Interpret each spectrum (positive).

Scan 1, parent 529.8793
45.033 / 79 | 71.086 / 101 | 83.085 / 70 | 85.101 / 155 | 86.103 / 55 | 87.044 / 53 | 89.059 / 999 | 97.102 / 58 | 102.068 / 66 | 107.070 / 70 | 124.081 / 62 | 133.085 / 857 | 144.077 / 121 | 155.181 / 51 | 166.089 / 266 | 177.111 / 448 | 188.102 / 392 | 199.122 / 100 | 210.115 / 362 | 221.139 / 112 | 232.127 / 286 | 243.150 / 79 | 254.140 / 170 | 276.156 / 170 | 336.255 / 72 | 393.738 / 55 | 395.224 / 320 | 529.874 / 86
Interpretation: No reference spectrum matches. Formula: undetermined. By mass alone: 107.070 C4H11O3+, 97.102 C7H13+, 89.059 C4H9O2+, 87.044 C4H7O2+, 85.101 C6H13+, 83.085 C6H11+, 71.086 C5H11+, 45.033 C2H5O+. Possible markers: 89.059 (polyethylene glycol unit). RT = 12.7 min

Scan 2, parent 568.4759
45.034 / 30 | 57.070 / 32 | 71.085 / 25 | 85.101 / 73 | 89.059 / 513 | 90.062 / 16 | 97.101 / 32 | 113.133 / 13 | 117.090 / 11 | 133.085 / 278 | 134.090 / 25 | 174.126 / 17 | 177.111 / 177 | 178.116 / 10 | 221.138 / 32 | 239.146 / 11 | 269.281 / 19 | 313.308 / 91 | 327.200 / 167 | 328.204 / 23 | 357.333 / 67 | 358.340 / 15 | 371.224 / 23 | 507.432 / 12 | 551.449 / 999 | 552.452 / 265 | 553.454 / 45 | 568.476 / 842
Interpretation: [M+NH4]+ of C30H62O8; a weak lead is CCCCCCCCCCCCCCCCOCCOCCOCCOCCOCCOCCOCCO or something close to it. RT = 12.0 min.
Candidates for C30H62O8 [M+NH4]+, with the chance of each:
- CCCCCCCCCCCCCCCCOCCOCCOCCOCCOCCOCCOCCO, p=0.66
- something else, p=0.34
Peak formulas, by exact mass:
- 568.476 C30H66NO8+ (precursor)
- 551.449 C30H63O8+
- 327.200 C14H31O8+
- 85.101 C6H13+

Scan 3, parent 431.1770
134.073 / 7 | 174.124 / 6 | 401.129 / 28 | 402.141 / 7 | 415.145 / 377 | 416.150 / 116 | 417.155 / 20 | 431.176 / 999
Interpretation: [M+H]+ of C26H26N2O2S; best candidate, uncertain: CC(C)(C)c1ccc2oc(-c3ccc(-c4nc5cc(C(C)(C)C)ccc5o4)s3)nc2c1. Class: Benzoxazoles. RT = 12.3 min.
Candidates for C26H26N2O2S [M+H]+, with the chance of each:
- CC(C)(C)c1ccc2oc(-c3ccc(-c4nc5cc(C(C)(C)C)ccc5o4)s3)nc2c1, p=0.59
- CC1(C)CCN2CCC(C)(C)c3c2c1cc1cc(-c2nc4ccccc4s2)c(=O)oc31, p=0.05
- something else, p=0.36
Peak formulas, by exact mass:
- 431.176 C26H27N2O2S+ (precursor)
- 415.145 C25H23N2O2S+
- 401.129 C24H21N2O2S+

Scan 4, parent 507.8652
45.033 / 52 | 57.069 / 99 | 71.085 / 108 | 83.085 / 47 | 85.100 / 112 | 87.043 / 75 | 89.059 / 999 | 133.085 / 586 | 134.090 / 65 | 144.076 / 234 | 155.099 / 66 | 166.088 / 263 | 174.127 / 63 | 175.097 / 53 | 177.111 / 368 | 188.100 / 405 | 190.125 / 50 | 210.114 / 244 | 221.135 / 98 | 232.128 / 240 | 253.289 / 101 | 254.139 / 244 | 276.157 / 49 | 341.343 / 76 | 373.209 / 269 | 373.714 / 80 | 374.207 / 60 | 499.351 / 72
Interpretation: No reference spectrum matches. Formula: undetermined. By mass alone: 174.127 C12H16N+, 89.059 C4H9O2+, 87.043 C4H7O2+, 85.100 C6H13+, 71.085 C5H11+, 57.069 C4H9+, 45.033 C2H5O+. Possible markers: 89.059 (polyethylene glycol unit). RT = 12.7 min

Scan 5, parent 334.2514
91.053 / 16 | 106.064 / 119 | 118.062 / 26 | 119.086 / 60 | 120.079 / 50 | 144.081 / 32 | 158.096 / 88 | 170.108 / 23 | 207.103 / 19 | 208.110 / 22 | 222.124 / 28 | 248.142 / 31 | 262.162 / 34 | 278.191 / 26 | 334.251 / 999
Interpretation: Tentative composition C24H32N+. RT = 11.6 min.
Candidates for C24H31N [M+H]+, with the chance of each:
- CC12CCCCC1=CCC1C2CCC2(C)C(c3ccccn3)=CCC12, p=0.12
- CC12CCCCC1=CCC1C2CCC2(C)C(c3cccnc3)=CCC12, p=0.07
- CC12CCCCC1=CCC1C2CCC2(C)C(c3ccncc3)=CCC12, p=0.06
- something else, p=0.75
Peak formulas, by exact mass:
- 334.251 C24H32N+ (precursor)
- 248.142 C18H18N+
- 208.110 C15H14N+
- 207.103 C15H13N+•
- 170.108 C13H14+•
- 158.096 C11H12N+
- 120.079 C8H10N+
- 119.086 C9H11+
- 106.064 C7H8N+
- 91.053 C7H7+

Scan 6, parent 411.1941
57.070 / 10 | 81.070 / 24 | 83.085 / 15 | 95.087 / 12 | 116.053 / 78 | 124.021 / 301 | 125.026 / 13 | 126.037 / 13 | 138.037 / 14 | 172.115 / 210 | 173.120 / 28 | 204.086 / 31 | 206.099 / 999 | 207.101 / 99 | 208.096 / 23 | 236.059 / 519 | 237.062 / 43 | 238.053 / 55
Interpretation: Possibly a dimer of the ion at 206.099. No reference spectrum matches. Tentative formulas, best first: C20H31N2O5S+ 0.08. RT = 12.2 min

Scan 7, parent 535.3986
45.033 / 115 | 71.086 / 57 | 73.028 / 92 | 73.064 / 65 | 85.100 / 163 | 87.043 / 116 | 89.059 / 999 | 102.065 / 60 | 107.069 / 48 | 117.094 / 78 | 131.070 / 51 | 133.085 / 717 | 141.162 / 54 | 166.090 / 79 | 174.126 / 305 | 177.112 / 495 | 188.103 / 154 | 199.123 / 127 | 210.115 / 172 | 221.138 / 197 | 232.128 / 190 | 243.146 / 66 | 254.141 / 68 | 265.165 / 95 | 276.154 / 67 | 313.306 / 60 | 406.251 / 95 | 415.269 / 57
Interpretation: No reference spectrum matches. Formula: undetermined. By mass alone: 174.126 C12H16N+, 131.070 C6H11O3+, 102.065 C3H8N3O+, 89.059 C4H9O2+, 87.043 C4H7O2+, 85.100 C6H13+, 73.028 C3H5O2+, 71.086 C5H11+, 45.033 C2H5O+. Possible markers: 89.059 (polyethylene glycol unit). RT = 11.7 min

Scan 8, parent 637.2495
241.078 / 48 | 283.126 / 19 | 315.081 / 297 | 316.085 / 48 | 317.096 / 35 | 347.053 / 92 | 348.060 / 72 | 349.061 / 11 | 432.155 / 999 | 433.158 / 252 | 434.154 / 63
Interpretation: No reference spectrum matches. Tentative formulas, best first: C35H38N2NaO8+ 0.08. RT = 12.5 min

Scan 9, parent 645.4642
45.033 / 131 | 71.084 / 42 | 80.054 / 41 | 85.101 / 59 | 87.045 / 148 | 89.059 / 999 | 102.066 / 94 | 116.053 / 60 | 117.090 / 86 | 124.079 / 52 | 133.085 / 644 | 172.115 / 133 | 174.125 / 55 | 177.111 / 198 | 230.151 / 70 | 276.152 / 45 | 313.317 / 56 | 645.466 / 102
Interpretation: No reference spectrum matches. Formula: undetermined. By mass alone: 89.059 C4H9O2+, 87.045 C4H7O2+, 85.101 C6H13+, 45.033 C2H5O+. Possible markers: 89.059 (polyethylene glycol unit). RT = 11.6 min

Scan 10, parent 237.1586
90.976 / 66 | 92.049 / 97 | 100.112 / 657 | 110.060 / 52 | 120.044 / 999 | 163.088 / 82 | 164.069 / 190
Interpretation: [M+H]+ of C13H20N2O2; probably Procaine, CCN(CC)CCOC(=O)c1ccc(N)cc1 or a near isomer. RT = 14.9 min.
Candidates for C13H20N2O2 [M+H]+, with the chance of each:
- Procaine, CCN(CC)CCOC(=O)c1ccc(N)cc1, p=0.44
- Metabutethamine, CC(C)CNCCOC(=O)c1cccc(N)c1, p=0.04
- something else, p=0.52
Peak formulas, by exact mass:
- 164.069 C9H10NO2+
- 120.044 C7H6NO+
- 110.060 C6H8NO+
- 100.112 C6H14N+
- 92.049 C6H6N+

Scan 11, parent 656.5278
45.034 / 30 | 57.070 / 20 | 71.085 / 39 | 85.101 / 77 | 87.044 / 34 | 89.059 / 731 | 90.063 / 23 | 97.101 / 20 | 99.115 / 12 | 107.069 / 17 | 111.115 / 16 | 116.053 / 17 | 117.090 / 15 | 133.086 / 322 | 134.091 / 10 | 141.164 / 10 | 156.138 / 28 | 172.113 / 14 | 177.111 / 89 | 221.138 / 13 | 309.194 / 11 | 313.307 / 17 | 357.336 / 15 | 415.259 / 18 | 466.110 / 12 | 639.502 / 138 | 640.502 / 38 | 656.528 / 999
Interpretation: [M+NH4]+ of C34H70O10; a weak lead is CCCCCCCCCCCCCCCCOCCOCCOCCOCCOCCOCCOCCOCCOCCO or something close to it. Class: Organooxygen compounds. RT = 11.9 min.
Candidates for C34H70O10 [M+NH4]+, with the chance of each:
- CCCCCCCCCCCCCCCCOCCOCCOCCOCCOCCOCCOCCOCCOCCO, p=0.66
- something else, p=0.34
Peak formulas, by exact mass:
- 656.528 C34H74NO10+ (precursor)
- 639.502 C34H71O10+
- 87.044 C4H7O2+
- 85.101 C6H13+
- 71.085 C5H11+
- 45.034 C2H5O+

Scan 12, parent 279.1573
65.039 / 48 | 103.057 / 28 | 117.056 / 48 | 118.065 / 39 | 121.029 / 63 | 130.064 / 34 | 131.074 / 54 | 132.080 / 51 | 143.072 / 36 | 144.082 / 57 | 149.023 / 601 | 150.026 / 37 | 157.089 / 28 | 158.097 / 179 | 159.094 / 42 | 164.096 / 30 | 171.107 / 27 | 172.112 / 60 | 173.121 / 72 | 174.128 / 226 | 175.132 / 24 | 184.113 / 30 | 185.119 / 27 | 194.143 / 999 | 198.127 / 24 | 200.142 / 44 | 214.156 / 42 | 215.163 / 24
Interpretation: Tentative composition C16H23O4+. Much of the strong signal is not assigned to this ion. RT = 12.1 min

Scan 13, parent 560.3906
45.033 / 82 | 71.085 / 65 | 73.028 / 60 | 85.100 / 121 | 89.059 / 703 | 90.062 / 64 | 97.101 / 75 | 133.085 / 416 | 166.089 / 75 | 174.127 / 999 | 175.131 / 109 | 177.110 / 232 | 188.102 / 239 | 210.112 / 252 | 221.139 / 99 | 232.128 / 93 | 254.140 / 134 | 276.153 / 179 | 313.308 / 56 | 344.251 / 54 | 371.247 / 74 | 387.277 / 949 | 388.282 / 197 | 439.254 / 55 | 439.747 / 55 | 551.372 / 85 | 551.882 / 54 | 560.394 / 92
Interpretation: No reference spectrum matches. Formula: undetermined. By mass alone: 174.127 C12H16N+, 97.101 C7H13+, 89.059 C4H9O2+, 85.100 C6H13+, 73.028 C3H5O2+, 71.085 C5H11+, 45.033 C2H5O+. Possible markers: 89.059 (polyethylene glycol unit). RT = 11.7 min

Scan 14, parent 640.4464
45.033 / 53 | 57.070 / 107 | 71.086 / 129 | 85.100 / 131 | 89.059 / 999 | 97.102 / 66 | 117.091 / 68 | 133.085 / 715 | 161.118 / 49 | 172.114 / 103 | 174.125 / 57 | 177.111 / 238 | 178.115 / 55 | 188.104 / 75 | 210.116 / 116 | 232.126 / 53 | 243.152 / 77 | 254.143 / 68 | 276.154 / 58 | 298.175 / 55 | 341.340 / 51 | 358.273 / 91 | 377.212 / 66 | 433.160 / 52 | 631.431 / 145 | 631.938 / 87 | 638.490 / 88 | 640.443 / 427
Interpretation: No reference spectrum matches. Formula: undetermined. By mass alone: 89.059 C4H9O2+, 85.100 C6H13+, 71.086 C5H11+, 57.070 C4H9+, 45.033 C2H5O+. Possible markers: 89.059 (polyethylene glycol unit). RT = 12.6 min

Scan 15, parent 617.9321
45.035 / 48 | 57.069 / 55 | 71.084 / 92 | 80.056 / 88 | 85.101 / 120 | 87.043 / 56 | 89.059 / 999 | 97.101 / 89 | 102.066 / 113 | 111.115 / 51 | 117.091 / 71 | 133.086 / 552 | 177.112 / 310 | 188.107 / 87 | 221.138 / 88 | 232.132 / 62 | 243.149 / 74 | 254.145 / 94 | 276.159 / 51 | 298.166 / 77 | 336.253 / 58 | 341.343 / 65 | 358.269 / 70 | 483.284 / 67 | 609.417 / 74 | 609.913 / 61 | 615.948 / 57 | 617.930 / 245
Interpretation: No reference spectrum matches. Formula: undetermined. By mass alone: 133.086 C6H13O3+, 117.091 C6H13O2+, 111.115 C8H15+, 97.101 C7H13+, 89.059 C4H9O2+, 87.043 C4H7O2+, 85.101 C6H13+, 71.084 C5H11+, 57.069 C4H9+. Possible markers: 133.086 (polyethylene glycol unit), 89.059 (polyethylene glycol unit). RT = 12.6 min

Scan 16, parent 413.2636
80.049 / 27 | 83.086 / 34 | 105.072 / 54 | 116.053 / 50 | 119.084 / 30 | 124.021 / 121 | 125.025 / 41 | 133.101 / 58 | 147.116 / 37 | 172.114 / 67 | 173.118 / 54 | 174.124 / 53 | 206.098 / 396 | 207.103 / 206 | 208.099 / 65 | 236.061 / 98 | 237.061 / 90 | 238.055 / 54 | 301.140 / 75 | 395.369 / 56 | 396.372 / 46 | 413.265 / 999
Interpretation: Composition C24H38NaO4+; not identified further. A better scan would help confirm this. RT = 12.2 min

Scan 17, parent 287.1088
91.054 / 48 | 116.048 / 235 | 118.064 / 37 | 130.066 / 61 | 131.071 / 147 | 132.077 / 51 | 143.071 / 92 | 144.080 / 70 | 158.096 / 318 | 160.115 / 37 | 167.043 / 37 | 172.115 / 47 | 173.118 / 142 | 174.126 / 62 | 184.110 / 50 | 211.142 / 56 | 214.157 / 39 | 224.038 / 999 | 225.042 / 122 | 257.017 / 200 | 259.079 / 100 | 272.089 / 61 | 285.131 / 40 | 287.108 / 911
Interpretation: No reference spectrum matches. Formula: undetermined. Precursor loses C2H4 to 259.079. RT = 11.8 min

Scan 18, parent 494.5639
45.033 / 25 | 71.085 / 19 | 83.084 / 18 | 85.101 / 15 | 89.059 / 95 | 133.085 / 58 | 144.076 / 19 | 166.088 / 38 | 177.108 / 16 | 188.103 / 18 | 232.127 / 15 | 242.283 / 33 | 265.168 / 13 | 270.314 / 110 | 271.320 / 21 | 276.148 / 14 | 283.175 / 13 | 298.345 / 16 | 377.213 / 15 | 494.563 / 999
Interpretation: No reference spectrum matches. Formula: undetermined. By mass alone: 89.059 C4H9O2+, 85.101 C6H13+, 83.084 C6H11+, 71.085 C5H11+, 45.033 C2H5O+. Possible markers: 89.059 (polyethylene glycol unit). RT = 11.8 min

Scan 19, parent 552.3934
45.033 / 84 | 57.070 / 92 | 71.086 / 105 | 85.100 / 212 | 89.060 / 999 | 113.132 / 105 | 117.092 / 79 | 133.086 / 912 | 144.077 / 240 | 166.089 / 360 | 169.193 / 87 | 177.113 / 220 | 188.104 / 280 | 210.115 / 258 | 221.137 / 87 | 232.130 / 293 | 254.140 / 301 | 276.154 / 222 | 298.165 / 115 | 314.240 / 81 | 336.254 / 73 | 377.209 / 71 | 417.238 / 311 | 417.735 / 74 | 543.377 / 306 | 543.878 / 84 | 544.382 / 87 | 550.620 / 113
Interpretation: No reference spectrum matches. Formula: undetermined. By mass alone: 133.086 C6H13O3+, 113.132 C8H17+, 89.060 C4H9O2+, 85.100 C6H13+, 71.086 C5H11+, 57.070 C4H9+, 45.033 C2H5O+. Possible markers: 133.086 (polyethylene glycol unit), 89.060 (polyethylene glycol unit). RT = 12.7 min

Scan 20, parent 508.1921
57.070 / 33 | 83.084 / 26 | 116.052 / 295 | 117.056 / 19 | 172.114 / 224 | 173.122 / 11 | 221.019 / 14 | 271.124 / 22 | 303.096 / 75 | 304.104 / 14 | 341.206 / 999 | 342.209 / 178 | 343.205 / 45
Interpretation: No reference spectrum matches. Tentative formulas, best first: C20H34N3O10S+ 0.09. RT = 11.7 min

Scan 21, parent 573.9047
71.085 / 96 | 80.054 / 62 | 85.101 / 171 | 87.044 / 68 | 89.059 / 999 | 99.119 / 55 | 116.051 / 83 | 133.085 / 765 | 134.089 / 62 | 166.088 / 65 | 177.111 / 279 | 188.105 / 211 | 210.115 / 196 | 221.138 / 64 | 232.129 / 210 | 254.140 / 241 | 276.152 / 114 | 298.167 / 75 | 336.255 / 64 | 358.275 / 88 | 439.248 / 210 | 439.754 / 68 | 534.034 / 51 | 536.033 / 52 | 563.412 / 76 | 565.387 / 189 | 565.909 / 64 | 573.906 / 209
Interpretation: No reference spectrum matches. Formula: undetermined. By mass alone: 89.059 C4H9O2+, 87.044 C4H7O2+, 85.101 C6H13+, 71.085 C5H11+. Possible markers: 89.059 (polyethylene glycol unit). RT = 12.6 min

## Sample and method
Source: Streptomyces sp. BRA-346
MS platform: ESI-qQTOF Impact II
Study design: Streptomyces sp. BRA-346 was grown in A1 medium with chemical elicitors (ampicillin, sodium butyrate, procaine) or without, to test effects on secondary metabolism, especially epoxyketone peptides. Ethyl acetate extracts were profiled by UPLC-MS/MS with blank medium and DMSO controls.
Extract: ethyl acetate crude extract
Method: positive mode UPLC-MS/MS
Treatment: no elicitor
Data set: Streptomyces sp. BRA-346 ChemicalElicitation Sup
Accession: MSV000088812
